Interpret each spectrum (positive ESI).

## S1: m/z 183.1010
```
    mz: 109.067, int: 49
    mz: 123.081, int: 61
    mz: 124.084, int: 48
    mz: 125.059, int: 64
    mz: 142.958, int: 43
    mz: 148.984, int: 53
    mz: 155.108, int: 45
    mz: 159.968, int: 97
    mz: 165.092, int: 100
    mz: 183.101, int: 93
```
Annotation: Ion formula C10H15O3+; adduct and structure open. Some main peaks are unassigned, so the spectrum may be mixed. RT 125 s.

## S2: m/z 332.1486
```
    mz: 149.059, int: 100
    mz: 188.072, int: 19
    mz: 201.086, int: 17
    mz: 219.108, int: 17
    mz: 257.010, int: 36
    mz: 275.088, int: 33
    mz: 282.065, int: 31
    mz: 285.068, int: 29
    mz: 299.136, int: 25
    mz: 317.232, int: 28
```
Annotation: Best ion formula, uncertain: C18H22NO5+. This scan alone may not settle the call. Some main peaks are unassigned, so the spectrum may be mixed. RT 87 s.

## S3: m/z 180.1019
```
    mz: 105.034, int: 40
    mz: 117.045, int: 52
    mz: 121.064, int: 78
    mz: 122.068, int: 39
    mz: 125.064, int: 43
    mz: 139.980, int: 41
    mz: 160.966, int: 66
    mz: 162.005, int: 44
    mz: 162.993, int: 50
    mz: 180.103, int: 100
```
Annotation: Best ion formula, uncertain: C10H14NO2+. Some main peaks are unassigned, so the spectrum may be mixed. RT 129 s.

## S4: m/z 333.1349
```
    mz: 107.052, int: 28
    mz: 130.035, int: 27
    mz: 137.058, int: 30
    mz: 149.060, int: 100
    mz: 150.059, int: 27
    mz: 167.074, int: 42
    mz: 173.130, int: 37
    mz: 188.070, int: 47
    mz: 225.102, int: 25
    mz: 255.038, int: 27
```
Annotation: Best ion formula, uncertain: C18H21O6+. This scan alone may not settle the call. Some main peaks are unassigned, so the spectrum may be mixed. RT 139 s.

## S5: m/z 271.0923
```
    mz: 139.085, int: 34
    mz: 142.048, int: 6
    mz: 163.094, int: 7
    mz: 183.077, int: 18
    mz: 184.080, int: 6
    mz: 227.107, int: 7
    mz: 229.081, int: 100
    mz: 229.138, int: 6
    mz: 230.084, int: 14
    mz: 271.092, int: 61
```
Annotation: Best ion formula, uncertain: C11H15N2O6+. Confidence 0.54. RT 127 s.
Fragment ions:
  139.085 = C7H11N2O+
  142.048 = C6H8NO3+
  183.077 = C8H11N2O3+ (C3H4O3 lost)
  229.081 = C9H13N2O5+ (C2H2O lost)
  271.092 = C11H15N2O6+ precursor

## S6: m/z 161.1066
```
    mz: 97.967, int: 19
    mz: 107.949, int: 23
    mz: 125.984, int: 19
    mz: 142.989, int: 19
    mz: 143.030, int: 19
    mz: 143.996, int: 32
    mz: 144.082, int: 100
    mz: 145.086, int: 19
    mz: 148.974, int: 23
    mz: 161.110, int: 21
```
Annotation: Best ion formula, uncertain: C10H13N2+. This scan alone may not settle the call. Some main peaks are unassigned, so the spectrum may be mixed. RT 103 s.

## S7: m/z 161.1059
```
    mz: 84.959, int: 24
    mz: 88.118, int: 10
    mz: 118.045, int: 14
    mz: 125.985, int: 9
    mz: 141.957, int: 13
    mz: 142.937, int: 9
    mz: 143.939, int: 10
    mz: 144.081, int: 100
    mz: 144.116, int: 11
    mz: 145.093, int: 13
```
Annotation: Best ion formula, uncertain: C10H13N2+. Likely class: Indoles and derivatives. This scan alone may not settle the call. Confidence 0.70. RT 107 s.
Fragment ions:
  144.081 = C10H10N+ (NH3 lost)
Candidates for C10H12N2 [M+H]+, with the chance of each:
  Tryptamine, NCCc1c[nH]c2ccccc12, p=0.11
  not listed, p=0.89

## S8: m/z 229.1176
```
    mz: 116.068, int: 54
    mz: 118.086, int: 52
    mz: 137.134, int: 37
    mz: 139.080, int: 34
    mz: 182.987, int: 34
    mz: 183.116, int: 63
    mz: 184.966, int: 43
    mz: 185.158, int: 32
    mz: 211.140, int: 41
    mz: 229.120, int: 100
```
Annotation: Ion formula C10H17N2O4+; adduct and structure open. This scan alone may not settle the call. RT 85 s.

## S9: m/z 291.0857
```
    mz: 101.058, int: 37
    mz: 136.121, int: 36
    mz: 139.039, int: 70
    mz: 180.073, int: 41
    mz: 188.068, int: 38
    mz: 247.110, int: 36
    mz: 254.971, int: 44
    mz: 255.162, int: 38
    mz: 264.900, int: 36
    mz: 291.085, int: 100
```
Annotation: Ion formula C15H15O6+; adduct and structure open. This scan alone may not settle the call. Some main peaks are unassigned, so the spectrum may be mixed. RT 118 s.

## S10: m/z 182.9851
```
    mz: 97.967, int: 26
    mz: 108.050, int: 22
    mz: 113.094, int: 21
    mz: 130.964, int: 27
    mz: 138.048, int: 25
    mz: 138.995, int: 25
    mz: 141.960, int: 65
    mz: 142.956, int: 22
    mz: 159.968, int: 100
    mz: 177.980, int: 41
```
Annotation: Reads as inorganic or metal-containing ion. Confidence 0.80. RT 76 s.

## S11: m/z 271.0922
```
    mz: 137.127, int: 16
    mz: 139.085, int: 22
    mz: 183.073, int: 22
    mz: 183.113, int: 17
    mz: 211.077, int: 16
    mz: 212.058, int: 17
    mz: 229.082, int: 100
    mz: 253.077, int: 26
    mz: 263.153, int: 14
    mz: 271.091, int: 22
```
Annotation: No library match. Tentative formulas, best first: C11H15N2O6+ 0.21. Mass differences fit C2H2O to 229.082. RT 121 s.

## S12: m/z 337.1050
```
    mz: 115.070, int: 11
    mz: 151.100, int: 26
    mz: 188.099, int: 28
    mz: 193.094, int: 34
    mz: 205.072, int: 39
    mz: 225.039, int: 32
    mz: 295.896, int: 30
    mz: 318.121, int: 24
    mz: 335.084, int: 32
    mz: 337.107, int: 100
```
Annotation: Ion formula C18H18NaO5+; adduct and structure open. Another ion of the same compound would help confirm this. Some main peaks are unassigned, so the spectrum may be mixed. RT 93 s.

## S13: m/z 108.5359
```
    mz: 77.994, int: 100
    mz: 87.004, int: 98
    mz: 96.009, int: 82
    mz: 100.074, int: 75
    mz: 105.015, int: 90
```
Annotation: Reads as inorganic or metal-containing ion. This scan alone may not settle the call. Confidence 0.56. RT 96 s.

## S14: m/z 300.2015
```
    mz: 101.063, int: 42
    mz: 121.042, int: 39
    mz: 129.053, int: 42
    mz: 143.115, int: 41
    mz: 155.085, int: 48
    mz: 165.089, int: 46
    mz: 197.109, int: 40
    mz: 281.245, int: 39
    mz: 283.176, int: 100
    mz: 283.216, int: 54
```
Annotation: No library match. No formula scored well. Mass differences fit NH3 to 283.176. RT 117 s.

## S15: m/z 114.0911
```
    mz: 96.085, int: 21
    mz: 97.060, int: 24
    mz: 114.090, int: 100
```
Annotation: Best ion formula, uncertain: C6H12NO+. This scan alone may not settle the call. RT 139 s.

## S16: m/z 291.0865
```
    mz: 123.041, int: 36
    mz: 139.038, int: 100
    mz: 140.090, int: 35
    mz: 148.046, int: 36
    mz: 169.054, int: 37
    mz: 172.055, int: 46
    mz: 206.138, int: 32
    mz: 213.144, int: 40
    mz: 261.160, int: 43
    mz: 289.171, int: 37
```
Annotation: Best ion formula, uncertain: C15H15O6+. Some main peaks are unassigned, so the spectrum may be mixed. RT 123 s.

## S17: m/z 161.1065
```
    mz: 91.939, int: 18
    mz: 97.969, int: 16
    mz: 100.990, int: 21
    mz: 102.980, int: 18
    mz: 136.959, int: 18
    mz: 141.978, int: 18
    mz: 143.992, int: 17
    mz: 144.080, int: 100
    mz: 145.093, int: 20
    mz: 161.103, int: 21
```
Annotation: Best ion formula, uncertain: C10H13N2+. This scan alone may not settle the call. RT 93 s.

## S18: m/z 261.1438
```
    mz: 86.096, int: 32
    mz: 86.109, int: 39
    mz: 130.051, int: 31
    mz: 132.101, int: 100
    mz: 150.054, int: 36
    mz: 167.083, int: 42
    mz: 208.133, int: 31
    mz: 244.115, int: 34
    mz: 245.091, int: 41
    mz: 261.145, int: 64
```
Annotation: C11H21N2O5+; most likely C11H20N2O5 as [M+H]+. No structure assigned. RT 105 s.

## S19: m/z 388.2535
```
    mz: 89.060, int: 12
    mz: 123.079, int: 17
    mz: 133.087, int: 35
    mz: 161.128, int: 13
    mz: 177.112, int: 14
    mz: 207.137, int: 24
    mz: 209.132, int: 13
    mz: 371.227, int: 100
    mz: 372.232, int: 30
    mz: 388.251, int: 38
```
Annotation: [M+NH4]+ of C16H34O9, probably Octaethylene glycol, OCCOCCOCCOCCOCCOCCOCCOCCO. Likely class: Organooxygen compounds. Confidence 0.78. RT 149 s.
Fragment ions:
  89.060 = C4H9O2+ from *CCOCCO
  133.087 = C6H13O3+ from *CCOCCOCCO
  177.112 = C8H17O4+ from *CCOCCOCCOCCO
  207.137 = C13H19O2+
  209.132 = C16H17+
  371.227 = C16H35O9+ (NH3 lost)
  388.251 = C16H38NO9+ precursor
Candidates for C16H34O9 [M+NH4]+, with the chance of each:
  Octaethylene glycol, OCCOCCOCCOCCOCCOCCOCCOCCO, p=0.78
  not listed, p=0.22

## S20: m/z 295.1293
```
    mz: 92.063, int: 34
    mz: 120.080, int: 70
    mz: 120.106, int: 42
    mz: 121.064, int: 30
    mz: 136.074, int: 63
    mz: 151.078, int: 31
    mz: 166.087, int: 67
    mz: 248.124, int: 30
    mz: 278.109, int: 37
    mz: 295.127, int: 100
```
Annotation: C14H19N2O5+; most likely C14H18N2O5 as [M+H]+. No structure assigned. Likely class: Carboxylic acids and derivatives. Confidence 0.85. RT 122 s.
Fragment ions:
  120.080 = C8H10N+
  121.064 = C8H9O+
  136.074 = C8H10NO+
  166.087 = C9H12NO2+
  295.127 = C14H19N2O5+ precursor
Candidates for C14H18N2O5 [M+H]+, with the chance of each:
  Glutamylphenylalanine, NC(CCC(=O)NC(Cc1ccccc1)C(=O)O)C(=O)O, p=0.24
  Gaburedin A, O=C(O)CCCNC(=O)NC(Cc1ccccc1)C(=O)O, p=0.06
  not listed, p=0.70

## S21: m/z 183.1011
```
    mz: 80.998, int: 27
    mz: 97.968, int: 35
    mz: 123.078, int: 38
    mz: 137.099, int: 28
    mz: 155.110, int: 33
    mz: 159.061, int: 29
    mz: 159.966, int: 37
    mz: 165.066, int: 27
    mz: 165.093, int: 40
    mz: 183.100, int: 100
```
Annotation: Best ion formula, uncertain: C10H15O3+. Some main peaks are unassigned, so the spectrum may be mixed. RT 126 s.

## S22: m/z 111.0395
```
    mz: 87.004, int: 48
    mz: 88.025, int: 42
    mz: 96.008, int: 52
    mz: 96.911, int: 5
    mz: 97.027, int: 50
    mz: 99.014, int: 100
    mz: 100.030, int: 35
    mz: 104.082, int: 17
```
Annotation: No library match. No formula scored well. RT 101 s.

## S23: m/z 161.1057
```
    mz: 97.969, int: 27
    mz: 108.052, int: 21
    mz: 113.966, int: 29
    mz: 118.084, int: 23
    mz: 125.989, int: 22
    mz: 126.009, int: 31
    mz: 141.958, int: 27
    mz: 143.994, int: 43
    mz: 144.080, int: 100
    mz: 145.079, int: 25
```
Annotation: Best ion formula, uncertain: C10H13N2+. This scan alone may not settle the call. Some main peaks are unassigned, so the spectrum may be mixed. RT 113 s.

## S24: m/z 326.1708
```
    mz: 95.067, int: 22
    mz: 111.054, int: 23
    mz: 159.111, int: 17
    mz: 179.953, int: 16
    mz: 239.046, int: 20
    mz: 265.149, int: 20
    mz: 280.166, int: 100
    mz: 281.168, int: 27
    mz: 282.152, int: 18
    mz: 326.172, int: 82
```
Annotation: Best ion formula, uncertain: C15H24N3O5+. This scan alone may not settle the call. RT 131 s.

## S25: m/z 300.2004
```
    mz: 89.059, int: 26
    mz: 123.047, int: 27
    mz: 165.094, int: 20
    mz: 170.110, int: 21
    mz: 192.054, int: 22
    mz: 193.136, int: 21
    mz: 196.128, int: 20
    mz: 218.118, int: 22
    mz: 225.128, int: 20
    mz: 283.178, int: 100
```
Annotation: Ion formula C12H30NO7+; adduct and structure open. This scan alone may not settle the call. Some main peaks are unassigned, so the spectrum may be mixed. RT 125 s.

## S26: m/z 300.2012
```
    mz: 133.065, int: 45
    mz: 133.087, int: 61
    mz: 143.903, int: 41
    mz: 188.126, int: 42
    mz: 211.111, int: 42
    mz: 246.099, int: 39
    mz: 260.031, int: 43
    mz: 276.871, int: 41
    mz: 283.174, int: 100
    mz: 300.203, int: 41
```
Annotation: Ion formula C12H30NO7+; adduct and structure open. This scan alone may not settle the call. Some main peaks are unassigned, so the spectrum may be mixed. RT 122 s.

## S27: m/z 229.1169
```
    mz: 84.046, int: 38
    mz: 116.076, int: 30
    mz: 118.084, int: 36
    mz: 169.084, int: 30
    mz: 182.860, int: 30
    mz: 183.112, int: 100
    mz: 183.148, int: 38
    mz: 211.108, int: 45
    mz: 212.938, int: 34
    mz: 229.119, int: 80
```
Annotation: Ion formula C10H17N2O4+; adduct and structure open. This scan alone may not settle the call. RT 88 s.

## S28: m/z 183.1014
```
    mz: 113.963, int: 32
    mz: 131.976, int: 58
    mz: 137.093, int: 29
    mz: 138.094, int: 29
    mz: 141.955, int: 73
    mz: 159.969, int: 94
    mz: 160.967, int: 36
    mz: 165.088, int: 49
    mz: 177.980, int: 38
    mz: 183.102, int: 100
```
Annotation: Best ion formula, uncertain: C10H15O3+. Some main peaks are unassigned, so the spectrum may be mixed. RT 119 s.

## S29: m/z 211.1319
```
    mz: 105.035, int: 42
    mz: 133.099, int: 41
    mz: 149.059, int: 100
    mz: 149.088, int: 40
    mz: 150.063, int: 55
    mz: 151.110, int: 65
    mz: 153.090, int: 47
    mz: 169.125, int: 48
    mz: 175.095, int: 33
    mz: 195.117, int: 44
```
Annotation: Best ion formula, uncertain: C12H19O3+. Some main peaks are unassigned, so the spectrum may be mixed. RT 139 s.

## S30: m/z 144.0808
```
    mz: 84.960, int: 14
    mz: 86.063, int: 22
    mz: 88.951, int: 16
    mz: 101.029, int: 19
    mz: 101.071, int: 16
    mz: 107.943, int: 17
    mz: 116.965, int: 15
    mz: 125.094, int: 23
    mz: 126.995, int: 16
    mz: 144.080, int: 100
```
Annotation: Best ion formula, uncertain: C10H10N+. Another ion of the same compound would help confirm this. Some main peaks are unassigned, so the spectrum may be mixed. RT 106 s.

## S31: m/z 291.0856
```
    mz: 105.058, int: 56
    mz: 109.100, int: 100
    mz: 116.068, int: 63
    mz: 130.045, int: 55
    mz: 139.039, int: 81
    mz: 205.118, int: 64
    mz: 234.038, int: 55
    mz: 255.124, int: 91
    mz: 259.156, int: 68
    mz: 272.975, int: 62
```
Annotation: Ion formula C15H15O6+; adduct and structure open. This scan alone may not settle the call. Some main peaks are unassigned, so the spectrum may be mixed. RT 126 s.

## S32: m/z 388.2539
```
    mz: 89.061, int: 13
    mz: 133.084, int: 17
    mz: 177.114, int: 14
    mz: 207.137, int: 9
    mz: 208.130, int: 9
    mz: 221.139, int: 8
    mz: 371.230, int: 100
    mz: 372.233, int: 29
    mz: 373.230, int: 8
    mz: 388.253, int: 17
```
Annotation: [M+NH4]+ of C16H34O9, probably Octaethylene glycol, OCCOCCOCCOCCOCCOCCOCCOCCO. This scan alone may not settle the call. Confidence 0.78. RT 147 s.
Fragment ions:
  207.137 = C13H19O2+
  371.230 = C16H35O9+ (NH3 lost)
  388.253 = C16H38NO9+ precursor
Candidates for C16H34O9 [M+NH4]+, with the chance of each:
  Octaethylene glycol, OCCOCCOCCOCCOCCOCCOCCOCCO, p=0.78
  not listed, p=0.22

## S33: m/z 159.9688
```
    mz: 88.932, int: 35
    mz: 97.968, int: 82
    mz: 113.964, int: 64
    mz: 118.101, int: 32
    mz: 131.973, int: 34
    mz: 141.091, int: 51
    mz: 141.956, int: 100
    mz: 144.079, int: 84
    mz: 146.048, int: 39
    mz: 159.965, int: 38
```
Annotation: Best ion formula, uncertain: C4H2NO4S+. This scan alone may not settle the call. RT 112 s.

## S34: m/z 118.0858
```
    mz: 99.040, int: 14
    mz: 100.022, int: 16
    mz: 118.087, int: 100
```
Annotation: Best ion formula, uncertain: C5H12NO2+. This scan alone may not settle the call. RT 140 s.

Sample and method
Organism: Homo sapiens
MS platform: maXis
Run details: method: C18 positive ESI, maXis Q-TOF; time: week 9; clinical group: healthy; material: skin swab, Foot; treatment: personal products resumed
Dataset: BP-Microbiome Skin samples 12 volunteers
